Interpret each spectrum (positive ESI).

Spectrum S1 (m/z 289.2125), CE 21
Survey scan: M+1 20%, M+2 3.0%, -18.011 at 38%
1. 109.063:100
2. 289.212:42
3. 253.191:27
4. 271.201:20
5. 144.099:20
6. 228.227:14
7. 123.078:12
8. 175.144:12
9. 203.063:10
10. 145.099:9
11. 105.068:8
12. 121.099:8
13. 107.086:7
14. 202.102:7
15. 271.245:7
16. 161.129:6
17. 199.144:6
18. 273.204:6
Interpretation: Composition C19H29O2+; not identified further. This scan alone may not settle the call. Retention 6.5 min.
Ranked candidates for C19H28O2 [M+H]+: 0.07 18-Methyl-19-nortestosterone, CCC12CCC3C4CCC(=O)C=C4CCC3C1CCC2O | 0.05 CC1CC2C(CCC3(C)C(O)CCC23)C2CCC(=O)C=C12 | 0.03 Trestolone, CC1CC2=CC(=O)CCC2C2CCC3(C)C(O)CCC3C12 | 0.85 other
Peaks: 109.063 C7H9O+ (C12H20O lost) | 121.099 C9H13+ (C10H16O2 lost) | 123.078 C8H11O+ (C11H18O lost) | 145.099 C11H13+ (C8H16O2 lost) | 289.212 C19H29O2+ precursor

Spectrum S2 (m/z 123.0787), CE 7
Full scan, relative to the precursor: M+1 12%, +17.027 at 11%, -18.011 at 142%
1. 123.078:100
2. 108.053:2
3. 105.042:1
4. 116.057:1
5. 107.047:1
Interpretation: Tentative composition C8H11O+. May be an in-source fragment. Retention 6.5 min.

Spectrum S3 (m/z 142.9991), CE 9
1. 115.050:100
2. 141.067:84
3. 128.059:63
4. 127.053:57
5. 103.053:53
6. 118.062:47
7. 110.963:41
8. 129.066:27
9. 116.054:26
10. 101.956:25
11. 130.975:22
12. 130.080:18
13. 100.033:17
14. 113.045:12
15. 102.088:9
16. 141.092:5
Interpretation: Unknown. Retention 6.5 min.

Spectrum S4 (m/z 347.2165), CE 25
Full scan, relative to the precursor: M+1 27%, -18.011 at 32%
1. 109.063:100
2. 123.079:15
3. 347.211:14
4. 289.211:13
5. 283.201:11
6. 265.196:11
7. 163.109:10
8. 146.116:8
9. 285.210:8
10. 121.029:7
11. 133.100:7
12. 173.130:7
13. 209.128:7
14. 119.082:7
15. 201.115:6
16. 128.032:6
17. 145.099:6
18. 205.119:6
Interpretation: Tentative composition C19H32NaO4+. Another ion of the same compound would help confirm this. Retention 6.5 min.
Peaks: 109.063 C7H9O+ | 123.079 C8H11O+ | 133.100 C10H13+ | 163.109 C9H16NaO+ (C10H16O3 lost) | 205.119 C13H17O2+ (C6H15NaO2 lost) | 283.201 C18H28NaO+ (CH2O2 + H2O lost) | 289.211 C17H30NaO2+ (C2H2O2 lost)

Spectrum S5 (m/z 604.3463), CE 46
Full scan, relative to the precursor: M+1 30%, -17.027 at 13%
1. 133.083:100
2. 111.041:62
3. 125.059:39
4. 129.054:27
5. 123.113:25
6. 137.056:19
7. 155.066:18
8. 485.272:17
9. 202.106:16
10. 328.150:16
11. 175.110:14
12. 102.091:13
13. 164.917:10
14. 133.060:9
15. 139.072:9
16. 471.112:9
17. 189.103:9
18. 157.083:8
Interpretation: Fragments with one fitting formula: 129.054 C6H9O3+, 102.091 C5H12NO+. Retention 6.7 min.

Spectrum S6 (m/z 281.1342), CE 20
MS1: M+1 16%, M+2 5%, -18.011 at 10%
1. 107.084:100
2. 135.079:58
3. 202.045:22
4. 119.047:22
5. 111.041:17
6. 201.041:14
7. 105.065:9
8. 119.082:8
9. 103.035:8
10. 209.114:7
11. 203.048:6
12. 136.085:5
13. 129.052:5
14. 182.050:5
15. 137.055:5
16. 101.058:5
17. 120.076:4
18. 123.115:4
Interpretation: Formula candidates: C11H17N6O3+ 0.15. Fragments with one fitting formula: 107.084 C8H11+, 105.065 C3H9N2O2+. Retention 6.7 min.

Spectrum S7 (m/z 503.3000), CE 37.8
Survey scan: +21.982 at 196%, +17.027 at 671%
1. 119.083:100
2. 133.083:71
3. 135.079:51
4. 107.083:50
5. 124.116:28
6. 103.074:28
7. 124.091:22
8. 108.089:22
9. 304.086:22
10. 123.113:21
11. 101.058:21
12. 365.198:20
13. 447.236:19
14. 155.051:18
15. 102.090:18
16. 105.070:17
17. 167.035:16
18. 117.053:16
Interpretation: Tentative composition C22H47O12+. Another ion of the same compound would help confirm this. Some main peaks are unassigned, so the spectrum may be mixed. Retention 6.8 min.

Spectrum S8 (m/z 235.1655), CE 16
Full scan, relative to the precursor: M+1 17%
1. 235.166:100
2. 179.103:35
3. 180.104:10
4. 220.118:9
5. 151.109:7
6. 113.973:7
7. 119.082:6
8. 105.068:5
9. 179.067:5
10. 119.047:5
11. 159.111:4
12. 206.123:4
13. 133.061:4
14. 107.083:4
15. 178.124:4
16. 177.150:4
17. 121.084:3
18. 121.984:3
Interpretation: Neutral losses: C4H8 to 179.103. Fragments with one fitting formula: 121.084 C5H13O3+. Retention 6.8 min.

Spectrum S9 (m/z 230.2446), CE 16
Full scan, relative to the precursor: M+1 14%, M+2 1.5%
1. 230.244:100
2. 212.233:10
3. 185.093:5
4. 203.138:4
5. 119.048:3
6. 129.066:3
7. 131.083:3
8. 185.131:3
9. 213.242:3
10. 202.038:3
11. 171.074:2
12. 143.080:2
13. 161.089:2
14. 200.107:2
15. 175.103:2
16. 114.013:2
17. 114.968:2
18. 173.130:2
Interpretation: Unassigned. Retention 6.8 min.

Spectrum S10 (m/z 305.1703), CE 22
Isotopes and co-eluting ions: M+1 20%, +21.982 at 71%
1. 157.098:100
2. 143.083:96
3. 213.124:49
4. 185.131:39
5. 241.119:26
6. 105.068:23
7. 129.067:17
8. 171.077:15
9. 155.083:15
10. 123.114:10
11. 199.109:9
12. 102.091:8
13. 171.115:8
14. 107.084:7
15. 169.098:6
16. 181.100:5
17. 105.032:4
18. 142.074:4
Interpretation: Fragments with one fitting formula: 107.084 C8H11+, 105.068 C8H9+. Retention 6.8 min.

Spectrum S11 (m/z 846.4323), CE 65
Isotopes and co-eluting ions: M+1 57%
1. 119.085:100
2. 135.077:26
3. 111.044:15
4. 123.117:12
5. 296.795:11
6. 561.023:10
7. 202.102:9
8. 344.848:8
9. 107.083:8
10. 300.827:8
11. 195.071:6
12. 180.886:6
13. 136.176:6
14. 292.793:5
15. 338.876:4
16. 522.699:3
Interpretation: Fragments with one fitting formula: 119.085 C9H11+, 111.044 C6H7O2+. Retention 6.8 min.

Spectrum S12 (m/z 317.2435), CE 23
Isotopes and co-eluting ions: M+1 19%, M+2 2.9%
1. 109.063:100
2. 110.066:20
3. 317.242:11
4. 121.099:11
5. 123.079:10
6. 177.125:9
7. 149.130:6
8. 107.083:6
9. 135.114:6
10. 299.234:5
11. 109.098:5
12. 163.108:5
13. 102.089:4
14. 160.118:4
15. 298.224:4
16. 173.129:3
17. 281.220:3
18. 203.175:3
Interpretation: Formula candidates: C21H33O2+ 0.86. Under C21H33O2+: main product ions: 299.234 C21H31O+, 177.125 C12H17O+, 123.079 C8H11O+, 109.063 C7H9O+. Retention 6.8 min.

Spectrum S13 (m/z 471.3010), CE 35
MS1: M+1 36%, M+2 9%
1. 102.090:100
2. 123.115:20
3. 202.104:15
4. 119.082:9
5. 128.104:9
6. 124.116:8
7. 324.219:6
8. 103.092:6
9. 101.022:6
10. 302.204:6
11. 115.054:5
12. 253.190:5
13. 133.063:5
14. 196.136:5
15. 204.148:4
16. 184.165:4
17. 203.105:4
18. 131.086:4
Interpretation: Fragments with one fitting formula: 123.115 C9H15+, 115.054 C9H7+, 101.022 C4H5O3+. Retention 6.8 min.

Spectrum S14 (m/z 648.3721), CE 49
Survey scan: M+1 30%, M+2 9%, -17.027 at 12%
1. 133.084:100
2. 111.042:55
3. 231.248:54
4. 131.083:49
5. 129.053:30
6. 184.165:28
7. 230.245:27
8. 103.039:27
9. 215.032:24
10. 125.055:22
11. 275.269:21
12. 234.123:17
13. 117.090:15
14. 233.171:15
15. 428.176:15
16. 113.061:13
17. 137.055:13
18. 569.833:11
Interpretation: Tentative composition C28H58NO15+. This scan alone may not settle the call. Some main peaks are unassigned, so the spectrum may be mixed. Retention 6.9 min.

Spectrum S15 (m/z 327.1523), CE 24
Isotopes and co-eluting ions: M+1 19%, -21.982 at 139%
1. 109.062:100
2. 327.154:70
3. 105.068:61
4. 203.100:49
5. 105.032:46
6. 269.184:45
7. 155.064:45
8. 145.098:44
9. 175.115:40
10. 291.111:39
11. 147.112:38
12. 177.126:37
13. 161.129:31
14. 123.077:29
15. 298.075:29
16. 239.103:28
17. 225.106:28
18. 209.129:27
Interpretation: Unknown. Retention 6.9 min.

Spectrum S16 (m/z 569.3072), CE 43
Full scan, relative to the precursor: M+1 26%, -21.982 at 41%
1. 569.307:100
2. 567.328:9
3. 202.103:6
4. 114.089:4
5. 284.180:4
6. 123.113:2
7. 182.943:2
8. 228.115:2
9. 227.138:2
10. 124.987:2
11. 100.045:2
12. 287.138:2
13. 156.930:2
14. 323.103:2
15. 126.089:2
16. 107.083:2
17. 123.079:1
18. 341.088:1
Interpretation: Tentative composition C24H50NaO13+. Another ion of the same compound would help confirm this. Retention 7.0 min.

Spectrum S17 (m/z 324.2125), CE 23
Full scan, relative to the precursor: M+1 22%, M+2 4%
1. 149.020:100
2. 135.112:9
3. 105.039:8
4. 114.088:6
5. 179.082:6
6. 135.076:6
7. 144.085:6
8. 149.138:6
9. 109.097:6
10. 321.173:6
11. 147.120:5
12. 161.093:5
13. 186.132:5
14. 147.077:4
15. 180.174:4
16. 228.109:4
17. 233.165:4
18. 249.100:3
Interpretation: Composition C18H30NO4+; not identified further. This scan alone may not settle the call. Some main peaks are unassigned, so the spectrum may be mixed. Retention 7.0 min.

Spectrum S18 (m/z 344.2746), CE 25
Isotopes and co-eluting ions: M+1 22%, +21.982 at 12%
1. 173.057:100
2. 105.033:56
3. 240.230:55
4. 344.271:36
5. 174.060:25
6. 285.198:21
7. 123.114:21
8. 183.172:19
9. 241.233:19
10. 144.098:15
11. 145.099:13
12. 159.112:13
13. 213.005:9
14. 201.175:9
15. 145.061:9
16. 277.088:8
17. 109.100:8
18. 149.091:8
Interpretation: Fragments with one fitting formula: 109.100 C8H13+. Retention 7.0 min.

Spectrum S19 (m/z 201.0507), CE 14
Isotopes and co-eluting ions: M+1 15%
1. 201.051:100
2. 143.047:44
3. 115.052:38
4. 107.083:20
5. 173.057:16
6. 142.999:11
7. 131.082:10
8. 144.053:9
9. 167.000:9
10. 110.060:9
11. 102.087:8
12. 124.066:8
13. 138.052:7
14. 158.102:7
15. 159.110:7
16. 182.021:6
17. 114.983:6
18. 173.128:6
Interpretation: Tentative composition C10H10NaO3+. Retention 7.1 min.

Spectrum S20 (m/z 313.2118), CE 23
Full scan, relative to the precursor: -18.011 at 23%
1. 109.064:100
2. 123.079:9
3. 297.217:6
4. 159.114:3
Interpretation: Tentative composition C21H29O2+. Another ion of the same compound would help confirm this. Retention 7.1 min.
Peaks: 109.064 C7H9O+ | 123.079 C8H11O+ (C13H18O lost)

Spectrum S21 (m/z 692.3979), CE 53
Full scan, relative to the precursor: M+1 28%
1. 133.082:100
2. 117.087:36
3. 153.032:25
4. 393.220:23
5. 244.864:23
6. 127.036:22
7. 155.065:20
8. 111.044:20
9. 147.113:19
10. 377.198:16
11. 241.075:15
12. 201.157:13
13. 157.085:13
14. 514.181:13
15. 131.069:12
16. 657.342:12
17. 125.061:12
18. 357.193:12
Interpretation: Fragments with one fitting formula: 157.085 C8H13O3+, 111.044 C6H7O2+. Retention 7.2 min.

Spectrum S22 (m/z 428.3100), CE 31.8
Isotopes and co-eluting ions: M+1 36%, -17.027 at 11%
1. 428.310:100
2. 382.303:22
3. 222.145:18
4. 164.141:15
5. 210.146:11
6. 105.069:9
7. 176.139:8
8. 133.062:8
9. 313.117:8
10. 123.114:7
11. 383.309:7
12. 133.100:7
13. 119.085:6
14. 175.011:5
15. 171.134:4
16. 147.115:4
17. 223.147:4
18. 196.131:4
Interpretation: Fragments with one fitting formula: 147.115 C11H15+, 133.100 C10H13+, 119.085 C9H11+, 105.069 C8H9+. Retention 7.2 min.

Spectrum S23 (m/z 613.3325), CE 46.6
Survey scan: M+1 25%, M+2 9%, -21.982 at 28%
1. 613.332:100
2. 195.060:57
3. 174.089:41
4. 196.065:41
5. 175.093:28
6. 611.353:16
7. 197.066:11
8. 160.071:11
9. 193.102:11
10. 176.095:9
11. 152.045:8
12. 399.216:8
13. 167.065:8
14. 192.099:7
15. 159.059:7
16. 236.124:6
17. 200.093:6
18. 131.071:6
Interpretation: Tentative composition C26H54NaO14+. Another ion of the same compound would help confirm this. Retention 7.2 min.

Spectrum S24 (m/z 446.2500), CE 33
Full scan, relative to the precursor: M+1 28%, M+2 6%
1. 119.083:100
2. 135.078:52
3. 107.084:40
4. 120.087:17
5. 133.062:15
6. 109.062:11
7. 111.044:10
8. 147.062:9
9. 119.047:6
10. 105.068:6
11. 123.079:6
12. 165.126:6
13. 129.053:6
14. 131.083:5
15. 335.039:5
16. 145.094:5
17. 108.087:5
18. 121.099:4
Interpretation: Composition C25H36NO6+; not identified further. This scan alone may not settle the call. Some main peaks are unassigned, so the spectrum may be mixed. Retention 7.3 min.

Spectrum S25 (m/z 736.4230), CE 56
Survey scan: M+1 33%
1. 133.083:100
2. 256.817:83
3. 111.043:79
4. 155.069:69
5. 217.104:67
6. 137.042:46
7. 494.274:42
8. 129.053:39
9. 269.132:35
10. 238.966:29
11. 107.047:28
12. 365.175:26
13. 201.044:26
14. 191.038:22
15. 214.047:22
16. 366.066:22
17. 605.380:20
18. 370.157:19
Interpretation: Fragments with one fitting formula: 111.043 C6H7O2+. Retention 7.4 min.

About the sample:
Species: Homo sapiens
MS platform: Agilent 6550 QTOF
This injection: method: RPLC positive mode; material: follicular fluid; fertility status: Control; sample source: Follicular fluid
Dataset: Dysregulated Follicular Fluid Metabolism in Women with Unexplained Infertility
